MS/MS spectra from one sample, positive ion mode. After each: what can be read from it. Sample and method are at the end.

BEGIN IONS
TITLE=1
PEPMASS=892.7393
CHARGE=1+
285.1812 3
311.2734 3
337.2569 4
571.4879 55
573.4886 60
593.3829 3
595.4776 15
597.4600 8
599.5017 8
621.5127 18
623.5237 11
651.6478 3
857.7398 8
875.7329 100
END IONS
Ion formula probably C57H98NO6+. Elutes at 26.3 min.
Peak assignments: 875.7329 C57H97NO5+•; 623.5237 C38H71O6+; 621.5127 C41H67NO3+•; 599.5017 C39H67O4+; 573.4886 C37H65O4+; 571.4879 C41H63O+

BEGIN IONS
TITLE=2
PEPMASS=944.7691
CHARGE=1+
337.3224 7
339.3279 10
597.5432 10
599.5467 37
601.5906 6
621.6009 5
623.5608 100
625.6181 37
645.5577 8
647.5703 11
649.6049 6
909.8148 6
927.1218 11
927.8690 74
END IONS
Ion formula probably C61H102NO6+. Elutes at 26.7 min.

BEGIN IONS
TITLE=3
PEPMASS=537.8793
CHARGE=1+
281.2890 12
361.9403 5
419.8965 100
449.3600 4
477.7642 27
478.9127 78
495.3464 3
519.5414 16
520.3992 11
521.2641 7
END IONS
Reads as inorganic or metal-containing ion. A better scan would help confirm this. Elutes at 26.0 min.

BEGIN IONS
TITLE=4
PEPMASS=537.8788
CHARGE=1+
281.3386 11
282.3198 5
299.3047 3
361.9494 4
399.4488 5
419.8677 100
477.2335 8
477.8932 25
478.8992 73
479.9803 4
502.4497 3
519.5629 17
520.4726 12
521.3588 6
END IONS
Reads as inorganic or metal-containing ion. Elutes at 26.3 min.

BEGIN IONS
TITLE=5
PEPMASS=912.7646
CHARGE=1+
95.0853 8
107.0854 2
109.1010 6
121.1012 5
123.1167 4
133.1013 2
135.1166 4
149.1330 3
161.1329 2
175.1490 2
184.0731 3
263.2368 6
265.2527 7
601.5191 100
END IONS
Ion formula probably C57H102NO7+. Elutes at 26.4 min.
Peak assignments: 601.5191 C39H69O4+; 265.2527 C18H33O+; 263.2368 C18H31O+; 135.1166 C10H15+; 123.1167 C9H15+; 121.1012 C9H13+; 109.1010 C8H13+; 95.0853 C7H11+

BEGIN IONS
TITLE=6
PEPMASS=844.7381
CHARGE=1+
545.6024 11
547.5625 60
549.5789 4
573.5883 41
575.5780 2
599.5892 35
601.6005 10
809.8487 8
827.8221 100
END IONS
The ion is C53H98NO6+. A better scan would help confirm this. Elutes at 26.8 min.

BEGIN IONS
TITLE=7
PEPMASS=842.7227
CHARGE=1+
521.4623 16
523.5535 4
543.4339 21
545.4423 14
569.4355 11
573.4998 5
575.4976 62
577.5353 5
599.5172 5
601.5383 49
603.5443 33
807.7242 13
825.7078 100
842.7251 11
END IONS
Ion formula probably C53H96NO6+. Elutes at 26.7 min.

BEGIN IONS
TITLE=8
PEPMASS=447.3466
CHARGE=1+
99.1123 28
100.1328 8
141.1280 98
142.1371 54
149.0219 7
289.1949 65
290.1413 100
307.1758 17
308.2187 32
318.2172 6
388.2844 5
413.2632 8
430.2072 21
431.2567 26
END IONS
Ion formula probably C28H47O4+. Much of the strong signal is not assigned to this ion. Elutes at 26.3 min.

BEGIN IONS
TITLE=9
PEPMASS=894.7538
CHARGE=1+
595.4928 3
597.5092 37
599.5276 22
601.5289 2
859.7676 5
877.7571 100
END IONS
Ion formula probably C57H100NO6+. Elutes at 26.5 min.

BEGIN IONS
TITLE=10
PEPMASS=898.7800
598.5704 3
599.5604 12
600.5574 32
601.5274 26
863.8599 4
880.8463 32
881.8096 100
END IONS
Ion formula probably C57H102NO6+. The selected precursor is its M+2 isotope peak. Elutes at 26.9 min.

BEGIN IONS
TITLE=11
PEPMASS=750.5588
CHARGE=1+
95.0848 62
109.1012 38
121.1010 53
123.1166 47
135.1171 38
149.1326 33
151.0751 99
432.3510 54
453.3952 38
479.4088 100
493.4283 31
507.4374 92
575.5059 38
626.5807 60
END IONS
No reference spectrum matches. No confident formula. Small ions: 149.1326 C11H17+, 135.1171 C10H15+, 123.1166 C9H15+, 121.1010 C9H13+, 109.1012 C8H13+. Elutes at 25.7 min.

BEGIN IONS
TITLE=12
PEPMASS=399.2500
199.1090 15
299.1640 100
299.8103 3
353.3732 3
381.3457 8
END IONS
The ion is C18H40O7P+. A better scan would help confirm this. Elutes at 26.1 min.

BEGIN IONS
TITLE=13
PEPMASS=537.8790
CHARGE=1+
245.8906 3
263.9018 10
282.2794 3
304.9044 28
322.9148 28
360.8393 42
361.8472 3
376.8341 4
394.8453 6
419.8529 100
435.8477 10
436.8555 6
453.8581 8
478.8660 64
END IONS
Reads as inorganic or metal-containing ion. Elutes at 26.6 min.

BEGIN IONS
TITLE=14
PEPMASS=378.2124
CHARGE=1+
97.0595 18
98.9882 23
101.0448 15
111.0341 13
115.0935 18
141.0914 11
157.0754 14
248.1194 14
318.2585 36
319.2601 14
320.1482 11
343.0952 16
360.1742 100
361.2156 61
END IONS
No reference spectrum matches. No confident formula. Small ions: 157.0754 C10H9N2+, 141.0914 C8H13O2+. Elutes at 26.1 min.

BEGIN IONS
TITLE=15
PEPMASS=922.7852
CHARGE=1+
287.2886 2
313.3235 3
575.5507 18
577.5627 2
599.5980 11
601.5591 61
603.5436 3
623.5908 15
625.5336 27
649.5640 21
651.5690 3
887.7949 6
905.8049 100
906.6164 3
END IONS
The ion is C59H104NO6+. Elutes at 27.1 min.

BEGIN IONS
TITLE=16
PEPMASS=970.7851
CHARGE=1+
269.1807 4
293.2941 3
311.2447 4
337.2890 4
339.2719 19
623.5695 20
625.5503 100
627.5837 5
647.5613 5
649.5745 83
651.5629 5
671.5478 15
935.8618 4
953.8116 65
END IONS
Ion formula probably C63H104NO6+. Elutes at 26.9 min.

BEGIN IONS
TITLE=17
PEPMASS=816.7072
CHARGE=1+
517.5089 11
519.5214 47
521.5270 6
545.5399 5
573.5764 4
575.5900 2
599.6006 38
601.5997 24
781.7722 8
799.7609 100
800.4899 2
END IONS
Ion formula probably C51H94NO6+. A better scan would help confirm this. Elutes at 26.3 min.

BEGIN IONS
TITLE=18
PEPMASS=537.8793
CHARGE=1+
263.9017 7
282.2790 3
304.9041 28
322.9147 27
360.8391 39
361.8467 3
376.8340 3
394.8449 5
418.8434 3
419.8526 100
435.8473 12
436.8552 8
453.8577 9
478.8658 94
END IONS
Reads as inorganic or metal-containing ion. Elutes at 26.0 min.

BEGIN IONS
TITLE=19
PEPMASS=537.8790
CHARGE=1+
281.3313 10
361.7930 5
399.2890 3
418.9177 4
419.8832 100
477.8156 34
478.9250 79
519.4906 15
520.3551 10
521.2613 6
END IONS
Reads as inorganic or metal-containing ion. A better scan would help confirm this. Elutes at 26.6 min.

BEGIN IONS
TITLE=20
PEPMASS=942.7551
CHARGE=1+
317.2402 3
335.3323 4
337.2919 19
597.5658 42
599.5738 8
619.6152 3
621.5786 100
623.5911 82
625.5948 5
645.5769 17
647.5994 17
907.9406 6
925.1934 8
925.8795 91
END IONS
Ion formula probably C61H100NO6+. A better scan would help confirm this. Elutes at 26.2 min.

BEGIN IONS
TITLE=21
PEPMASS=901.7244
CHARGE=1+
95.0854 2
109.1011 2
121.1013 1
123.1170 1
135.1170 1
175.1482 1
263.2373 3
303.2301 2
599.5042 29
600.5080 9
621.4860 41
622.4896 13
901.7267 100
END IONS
Ion formula probably C57H98NaO6+. Elutes at 26.9 min.
Peak assignments: 901.7267 C57H98NaO6+ precursor; 599.5042 C39H67O4+; 303.2301 C18H32NaO2+; 263.2373 C18H31O+; 95.0854 C7H11+

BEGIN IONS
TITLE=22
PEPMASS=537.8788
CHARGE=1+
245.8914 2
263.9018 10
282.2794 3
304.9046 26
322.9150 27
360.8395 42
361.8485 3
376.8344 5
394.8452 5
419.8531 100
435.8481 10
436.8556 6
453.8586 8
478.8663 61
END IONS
Reads as inorganic or metal-containing ion. Elutes at 26.3 min.

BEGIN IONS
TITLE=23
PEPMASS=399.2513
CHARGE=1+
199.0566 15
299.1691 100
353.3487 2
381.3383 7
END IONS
The ion is C18H40O7P+. A better scan would help confirm this. Much of the strong signal is not assigned to this ion. Elutes at 25.7 min.

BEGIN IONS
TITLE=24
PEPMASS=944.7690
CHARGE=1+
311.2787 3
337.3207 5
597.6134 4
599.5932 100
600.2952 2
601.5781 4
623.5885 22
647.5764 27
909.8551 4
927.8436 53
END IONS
Ion formula probably C61H102NO6+. A better scan would help confirm this. Elutes at 26.5 min.

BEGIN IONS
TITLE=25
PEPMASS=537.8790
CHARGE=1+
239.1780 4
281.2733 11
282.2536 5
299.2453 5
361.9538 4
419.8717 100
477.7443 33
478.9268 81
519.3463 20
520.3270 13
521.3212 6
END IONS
Reads as inorganic or metal-containing ion. Elutes at 25.8 min.

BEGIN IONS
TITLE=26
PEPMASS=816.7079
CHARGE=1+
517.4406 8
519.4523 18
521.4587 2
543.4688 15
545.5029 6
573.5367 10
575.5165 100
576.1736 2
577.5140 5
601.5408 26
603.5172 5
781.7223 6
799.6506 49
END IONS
Ion formula probably C51H94NO6+. Elutes at 26.5 min.

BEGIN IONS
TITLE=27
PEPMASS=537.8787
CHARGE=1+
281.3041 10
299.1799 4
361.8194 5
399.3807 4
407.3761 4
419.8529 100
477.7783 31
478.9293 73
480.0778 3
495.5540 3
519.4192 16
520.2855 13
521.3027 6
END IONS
Reads as inorganic or metal-containing ion. Elutes at 26.1 min.

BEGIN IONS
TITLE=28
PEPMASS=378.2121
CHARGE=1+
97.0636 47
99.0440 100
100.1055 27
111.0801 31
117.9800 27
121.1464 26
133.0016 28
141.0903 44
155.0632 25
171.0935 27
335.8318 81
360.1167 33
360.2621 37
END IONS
Ion formula probably C17H32NO8+. This spectrum alone may not be enough to confirm it. Elutes at 25.9 min.

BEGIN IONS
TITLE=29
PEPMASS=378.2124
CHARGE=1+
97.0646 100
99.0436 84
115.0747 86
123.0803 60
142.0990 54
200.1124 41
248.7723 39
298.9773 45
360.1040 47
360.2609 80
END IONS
Ion formula probably C17H32NO8+. This spectrum alone may not be enough to confirm it. Elutes at 26.1 min.
Peak assignments: 123.0803 C8H11O+; 115.0747 C6H11O2+; 99.0436 C5H7O2+; 97.0646 C6H9O+

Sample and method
Sample origin: Homo sapiens
MS platform: LTQ Velos ETD
This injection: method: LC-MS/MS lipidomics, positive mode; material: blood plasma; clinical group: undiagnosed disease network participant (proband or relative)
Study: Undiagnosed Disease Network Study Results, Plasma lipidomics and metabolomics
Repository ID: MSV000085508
